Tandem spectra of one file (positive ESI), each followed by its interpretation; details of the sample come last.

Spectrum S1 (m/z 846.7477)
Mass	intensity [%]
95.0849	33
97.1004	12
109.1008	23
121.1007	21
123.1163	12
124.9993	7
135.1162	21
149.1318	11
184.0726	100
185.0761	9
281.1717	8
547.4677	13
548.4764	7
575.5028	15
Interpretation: Low-mass fragments fit 135.1162 C10H15+, 121.1007 C9H13+, 109.1008 C8H13+, 97.1004 C7H13+, 95.0849 C7H11+. No confident formula. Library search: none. It comes off at 69.8 min.

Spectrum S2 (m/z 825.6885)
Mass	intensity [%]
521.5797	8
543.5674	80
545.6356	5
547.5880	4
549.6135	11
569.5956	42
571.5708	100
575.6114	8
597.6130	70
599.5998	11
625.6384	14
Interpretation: The ion is C51H94NaO6+. This scan alone may not settle the call. It comes off at 69.8 min.

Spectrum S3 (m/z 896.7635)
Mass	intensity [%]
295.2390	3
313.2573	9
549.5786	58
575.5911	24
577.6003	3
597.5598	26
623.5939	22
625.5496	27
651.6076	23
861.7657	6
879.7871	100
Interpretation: Main product ions: 651.6076 C45H79O2+, 623.5939 C40H79O4+, 597.5598 C41H73O2+. Best ion formula, uncertain: C57H102NO6+. It comes off at 69.7 min.

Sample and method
Source: Homo sapiens
Acquired on: LTQ Orbitrap Velos
Method: lipidomics, positive mode
Material: Calu-3 2B4 cells
Treatment: MERS-CoV delta35 mutant infection
Time: 0 hours
Title: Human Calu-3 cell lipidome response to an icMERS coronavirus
